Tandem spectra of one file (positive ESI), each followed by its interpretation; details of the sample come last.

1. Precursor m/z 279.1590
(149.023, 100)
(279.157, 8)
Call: [M+H]+ of C16H22O4; a weak lead is Dibutyl phthalate, CCCCOC(=O)c1ccccc1C(=O)OCCCC or something close to it. This scan alone may not settle the call. RT = 4.5 min.
Structure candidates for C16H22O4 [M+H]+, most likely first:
- Dibutyl phthalate, CCCCOC(=O)c1ccccc1C(=O)OCCCC: 0.58
- Diisobutyl phthalate, CC(C)COC(=O)c1ccccc1C(=O)OCC(C)C: 0.10
- something else: 0.32

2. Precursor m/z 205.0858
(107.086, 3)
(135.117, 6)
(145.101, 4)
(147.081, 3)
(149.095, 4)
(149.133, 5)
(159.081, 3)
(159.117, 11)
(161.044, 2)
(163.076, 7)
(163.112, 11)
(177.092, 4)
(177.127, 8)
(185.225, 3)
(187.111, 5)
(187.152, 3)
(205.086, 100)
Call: Mass differences fit CO to 177.092, C2H2O to 163.076, CH2O2 to 159.081. Ion formula probably C12H13O3+. This scan alone may not settle the call. RT = 5.0 min

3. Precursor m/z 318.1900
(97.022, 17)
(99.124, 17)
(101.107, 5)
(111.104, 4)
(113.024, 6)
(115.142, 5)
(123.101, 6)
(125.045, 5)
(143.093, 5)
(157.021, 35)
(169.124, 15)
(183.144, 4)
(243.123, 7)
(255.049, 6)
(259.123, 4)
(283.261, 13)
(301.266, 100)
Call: The ion is C15H28NO6+. This scan alone may not settle the call. Some main peaks are unassigned, so the spectrum may be mixed. RT = 5.2 min

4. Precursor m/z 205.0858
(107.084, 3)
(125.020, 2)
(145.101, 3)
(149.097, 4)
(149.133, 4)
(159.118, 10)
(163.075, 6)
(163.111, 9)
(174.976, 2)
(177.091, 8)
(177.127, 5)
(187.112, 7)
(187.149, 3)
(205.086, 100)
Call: Mass differences fit CO to 177.091, C2H2O to 163.075. Ion formula probably C12H13O3+. This scan alone may not settle the call. RT = 5.3 min

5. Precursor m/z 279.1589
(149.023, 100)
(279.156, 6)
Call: [M+H]+ of C16H22O4; a weak lead is Dibutyl phthalate, CCCCOC(=O)c1ccccc1C(=O)OCCCC or something close to it. Class: Benzene and substituted derivatives. RT = 5.4 min.
Structure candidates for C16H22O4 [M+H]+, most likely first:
- Dibutyl phthalate, CCCCOC(=O)c1ccccc1C(=O)OCCCC: 0.51
- Diisobutyl phthalate, CC(C)COC(=O)c1ccccc1C(=O)OCC(C)C: 0.07
- MEHP, CCCCC(CC)COC(=O)c1ccccc1C(=O)O: 0.05
- something else: 0.37

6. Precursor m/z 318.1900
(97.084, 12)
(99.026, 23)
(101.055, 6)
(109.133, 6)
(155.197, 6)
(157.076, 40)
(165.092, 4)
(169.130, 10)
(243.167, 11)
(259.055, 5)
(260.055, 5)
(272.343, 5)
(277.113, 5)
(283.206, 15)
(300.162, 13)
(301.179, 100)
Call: The ion is C15H28NO6+. This scan alone may not settle the call. Some main peaks are unassigned, so the spectrum may be mixed. RT = 5.7 min

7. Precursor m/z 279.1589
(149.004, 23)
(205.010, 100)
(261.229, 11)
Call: The ion is C16H23O4+. This scan alone may not settle the call. Some main peaks are unassigned, so the spectrum may be mixed. RT = 6.0 min

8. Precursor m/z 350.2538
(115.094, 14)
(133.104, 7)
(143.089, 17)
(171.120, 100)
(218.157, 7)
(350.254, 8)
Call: Ranked ion formulas (unconfirmed): C21H36NOS+, score 0.33. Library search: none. RT = 6.0 min

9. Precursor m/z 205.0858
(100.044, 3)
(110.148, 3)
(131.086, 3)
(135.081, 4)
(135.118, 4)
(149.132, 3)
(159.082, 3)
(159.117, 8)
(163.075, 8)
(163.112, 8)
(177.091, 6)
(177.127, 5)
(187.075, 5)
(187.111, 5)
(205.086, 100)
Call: Mass differences fit H2O to 187.075, CO to 177.091, C2H2O to 163.075, CH2O2 to 159.082. Ion formula probably C12H13O3+. RT = 6.0 min

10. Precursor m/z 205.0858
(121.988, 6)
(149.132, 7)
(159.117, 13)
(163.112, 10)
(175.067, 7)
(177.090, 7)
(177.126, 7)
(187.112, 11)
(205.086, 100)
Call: Mass differences fit CO to 177.090. Ion formula probably C12H13O3+. This scan alone may not settle the call. RT = 6.5 min

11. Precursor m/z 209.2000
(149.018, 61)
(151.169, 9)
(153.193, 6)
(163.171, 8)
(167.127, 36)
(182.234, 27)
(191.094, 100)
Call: Reads as siloxane background ion. This scan alone may not settle the call. RT = 6.7 min

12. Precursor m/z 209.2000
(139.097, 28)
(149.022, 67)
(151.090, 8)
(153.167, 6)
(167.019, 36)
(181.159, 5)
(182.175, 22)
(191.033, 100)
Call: Reads as siloxane background ion. This scan alone may not settle the call. RT = 7.1 min

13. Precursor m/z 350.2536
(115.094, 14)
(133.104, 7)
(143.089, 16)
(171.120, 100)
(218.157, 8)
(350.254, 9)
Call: Ranked ion formulas (unconfirmed): C21H36NOS+, score 0.36. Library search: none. RT = 7.1 min

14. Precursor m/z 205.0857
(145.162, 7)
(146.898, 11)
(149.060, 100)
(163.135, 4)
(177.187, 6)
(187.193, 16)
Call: Ion formula probably C12H13O3+. This scan alone may not settle the call. RT = 7.3 min

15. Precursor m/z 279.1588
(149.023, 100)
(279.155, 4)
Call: Ion C16H23O4+, likely [M+H]+ of C16H22O4; structure open. Class: Benzene and substituted derivatives. RT = 7.7 min.
Structure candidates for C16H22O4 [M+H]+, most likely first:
- Octyl hydrogen phthalate, CCCCCCCCOC(=O)c1ccccc1C(=O)O: 0.25
- Dibutyl phthalate, CCCCOC(=O)c1ccccc1C(=O)OCCCC: 0.06
- Diisobutyl phthalate, CC(C)COC(=O)c1ccccc1C(=O)OCC(C)C: 0.05
- something else: 0.64

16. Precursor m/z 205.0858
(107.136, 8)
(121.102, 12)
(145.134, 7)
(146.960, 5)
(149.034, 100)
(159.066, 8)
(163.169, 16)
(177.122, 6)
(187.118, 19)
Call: Ion formula probably C12H13O3+. This scan alone may not settle the call. Some main peaks are unassigned, so the spectrum may be mixed. RT = 7.8 min

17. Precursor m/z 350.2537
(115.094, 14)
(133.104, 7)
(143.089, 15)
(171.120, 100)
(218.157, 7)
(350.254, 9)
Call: Ranked ion formulas (unconfirmed): C21H36NOS+, score 0.37. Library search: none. RT = 8.3 min

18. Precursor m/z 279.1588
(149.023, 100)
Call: Ion C16H23O4+, likely [M+H]+ of C16H22O4; structure open. RT = 8.4 min.
Structure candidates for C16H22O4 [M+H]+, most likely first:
- Octyl hydrogen phthalate, CCCCCCCCOC(=O)c1ccccc1C(=O)O: 0.25
- Diisobutyl phthalate, CC(C)COC(=O)c1ccccc1C(=O)OCC(C)C: 0.06
- Dibutyl phthalate, CCCCOC(=O)c1ccccc1C(=O)OCCCC: 0.06
- something else: 0.63

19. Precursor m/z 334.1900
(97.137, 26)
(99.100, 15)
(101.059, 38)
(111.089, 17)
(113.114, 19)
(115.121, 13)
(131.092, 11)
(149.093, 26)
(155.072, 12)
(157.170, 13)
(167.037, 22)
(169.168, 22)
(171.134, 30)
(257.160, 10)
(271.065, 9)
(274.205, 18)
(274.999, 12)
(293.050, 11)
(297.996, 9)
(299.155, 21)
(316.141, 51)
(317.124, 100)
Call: Mass differences fit H2O + NH3 to 299.155. Fragments with one fitting formula: 157.170 C9H21N2+. Formula: undetermined. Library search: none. RT = 8.6 min

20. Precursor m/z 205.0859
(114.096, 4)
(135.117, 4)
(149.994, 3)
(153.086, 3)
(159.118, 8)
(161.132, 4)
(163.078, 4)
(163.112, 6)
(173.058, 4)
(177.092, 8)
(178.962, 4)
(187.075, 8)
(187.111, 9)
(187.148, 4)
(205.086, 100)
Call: Mass differences fit H2O to 187.075, CO to 177.092. Ion formula probably C12H13O3+. This scan alone may not settle the call. RT = 8.6 min

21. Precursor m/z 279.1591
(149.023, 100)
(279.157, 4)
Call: Ion C16H23O4+, likely [M+H]+ of C16H22O4; structure open. Class: Benzene and substituted derivatives. RT = 8.7 min.
Structure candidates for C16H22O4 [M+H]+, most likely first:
- Octyl hydrogen phthalate, CCCCCCCCOC(=O)c1ccccc1C(=O)O: 0.25
- Diisobutyl phthalate, CC(C)COC(=O)c1ccccc1C(=O)OCC(C)C: 0.06
- Dibutyl phthalate, CCCCOC(=O)c1ccccc1C(=O)OCCCC: 0.06
- something else: 0.63

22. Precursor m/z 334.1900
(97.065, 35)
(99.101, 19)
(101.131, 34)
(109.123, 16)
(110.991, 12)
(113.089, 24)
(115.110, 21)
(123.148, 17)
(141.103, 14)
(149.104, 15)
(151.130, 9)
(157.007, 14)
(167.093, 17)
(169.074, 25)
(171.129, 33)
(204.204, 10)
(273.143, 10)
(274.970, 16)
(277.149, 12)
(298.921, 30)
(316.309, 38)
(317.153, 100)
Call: Fragments with one fitting formula: 101.131 C7H17+. Formula: undetermined. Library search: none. RT = 8.9 min

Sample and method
Acquired on: LTQ Velos ETD
Study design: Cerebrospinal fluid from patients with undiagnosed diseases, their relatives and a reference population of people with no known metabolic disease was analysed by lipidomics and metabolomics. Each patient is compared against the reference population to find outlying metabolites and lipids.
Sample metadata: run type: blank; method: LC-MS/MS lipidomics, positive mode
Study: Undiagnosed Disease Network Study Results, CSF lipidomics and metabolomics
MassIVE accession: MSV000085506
